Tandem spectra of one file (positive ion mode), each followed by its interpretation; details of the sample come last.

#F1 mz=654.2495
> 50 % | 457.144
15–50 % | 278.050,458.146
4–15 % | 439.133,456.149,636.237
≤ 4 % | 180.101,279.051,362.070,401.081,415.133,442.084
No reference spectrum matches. Ranked ion formulas (unconfirmed): C30H44N3O9S2+, score 0.18. tR 4.0 min.

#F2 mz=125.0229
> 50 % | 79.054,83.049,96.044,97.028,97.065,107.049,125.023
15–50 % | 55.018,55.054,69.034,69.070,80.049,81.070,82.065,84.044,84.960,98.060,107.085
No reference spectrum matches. Formula: undetermined. Losses from the precursor: CO to 97.028. Small ions: 97.028 C5H5O2+, 69.034 C4H5O+, 55.018 C3H3O+. tR 4.0 min.

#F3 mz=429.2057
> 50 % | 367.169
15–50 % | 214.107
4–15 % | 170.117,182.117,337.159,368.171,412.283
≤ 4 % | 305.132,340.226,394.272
Likely formula C15H30N6O7 ([M+Na]+, ion C15H30N6NaO7+). Another ion of the same compound would help confirm this. tR 4.0 min.

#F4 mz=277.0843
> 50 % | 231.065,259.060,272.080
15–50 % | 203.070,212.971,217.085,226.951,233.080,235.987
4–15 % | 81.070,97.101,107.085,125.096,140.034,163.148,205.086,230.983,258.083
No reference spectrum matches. Formula: undetermined. Small ions: 140.034 C6H6NO3+, 125.096 C8H13O+, 81.070 C6H9+. tR 4.1 min.

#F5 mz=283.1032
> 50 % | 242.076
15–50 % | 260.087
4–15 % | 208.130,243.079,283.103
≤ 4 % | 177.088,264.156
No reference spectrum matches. Ranked ion formulas (unconfirmed): C11H15N4O5+, score 0.14. tR 4.1 min.

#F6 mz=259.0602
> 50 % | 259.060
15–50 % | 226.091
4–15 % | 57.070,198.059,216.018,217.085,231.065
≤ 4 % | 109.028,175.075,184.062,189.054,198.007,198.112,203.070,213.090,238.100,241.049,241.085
Composition C14H11O5+; not identified further. A better scan would help confirm this. tR 4.1 min.

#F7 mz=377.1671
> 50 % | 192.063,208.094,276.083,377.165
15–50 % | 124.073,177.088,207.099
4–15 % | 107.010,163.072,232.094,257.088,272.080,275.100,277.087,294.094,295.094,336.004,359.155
Likely formula C17H26N2O6 ([M+Na]+, ion C17H26N2NaO6+). tR 4.2 min.

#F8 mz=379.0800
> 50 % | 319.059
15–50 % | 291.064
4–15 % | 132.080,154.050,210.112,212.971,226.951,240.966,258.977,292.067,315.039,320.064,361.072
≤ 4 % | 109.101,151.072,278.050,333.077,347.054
Likely formula C21H14O7 ([M+H]+, ion C21H15O7+). tR 4.3 min.

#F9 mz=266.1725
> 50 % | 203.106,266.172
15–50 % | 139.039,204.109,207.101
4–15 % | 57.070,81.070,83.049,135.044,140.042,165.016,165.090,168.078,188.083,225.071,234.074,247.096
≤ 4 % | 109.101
Tentative composition C13H25NNaO3+. Another ion of the same compound would help confirm this. tR 4.3 min.

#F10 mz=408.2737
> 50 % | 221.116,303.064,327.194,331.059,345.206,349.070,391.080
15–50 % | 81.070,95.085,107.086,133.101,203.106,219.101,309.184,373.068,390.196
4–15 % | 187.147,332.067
Likely formula C23H34O5 ([M+NH4]+, ion C23H38NO5+). tR 4.3 min.

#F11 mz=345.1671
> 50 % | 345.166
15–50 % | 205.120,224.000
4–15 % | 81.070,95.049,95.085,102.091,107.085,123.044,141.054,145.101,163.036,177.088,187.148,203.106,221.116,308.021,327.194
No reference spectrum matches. Formula: undetermined. Small ions: 107.085 C8H11+, 95.049 C6H7O+, 81.070 C6H9+. tR 4.3 min.

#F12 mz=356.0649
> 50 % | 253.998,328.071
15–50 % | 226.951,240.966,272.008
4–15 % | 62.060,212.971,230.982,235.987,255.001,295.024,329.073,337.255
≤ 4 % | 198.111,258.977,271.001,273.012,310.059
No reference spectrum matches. Ranked ion formulas (unconfirmed): C11H20NO8P2+, score 0.16. Losses from the precursor: CO to 328.071. Small ions: 62.060 C2H8NO+. tR 4.4 min.

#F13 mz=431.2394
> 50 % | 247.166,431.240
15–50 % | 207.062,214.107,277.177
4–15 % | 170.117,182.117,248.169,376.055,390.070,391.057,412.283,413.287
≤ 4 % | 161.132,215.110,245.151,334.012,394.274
Likely formula C23H36O6 ([M+Na]+, ion C23H36NaO6+). tR 4.5 min.

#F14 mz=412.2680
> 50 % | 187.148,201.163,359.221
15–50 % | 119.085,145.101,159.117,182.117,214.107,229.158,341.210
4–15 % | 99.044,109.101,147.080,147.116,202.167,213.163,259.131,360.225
Tentative composition C22H38NO6+. tR 4.5 min.

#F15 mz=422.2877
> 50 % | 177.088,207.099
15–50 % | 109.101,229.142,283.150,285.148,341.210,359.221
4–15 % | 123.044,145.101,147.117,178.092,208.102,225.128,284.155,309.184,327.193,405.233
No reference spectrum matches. Formula: undetermined. Small ions: 145.101 C11H13+, 123.044 C7H7O2+, 109.101 C8H13+. tR 4.5 min.

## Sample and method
Mass spectrometer: Q Exactive
Run details: material: altertoxin II; extract: ethyl acetate; run type: standard; method: C18 reverse phase, positive ESI, Q Exactive
Dataset: Chemical and Genetic Fungal Diversity
Tags: LCMS, ALTERNARIA
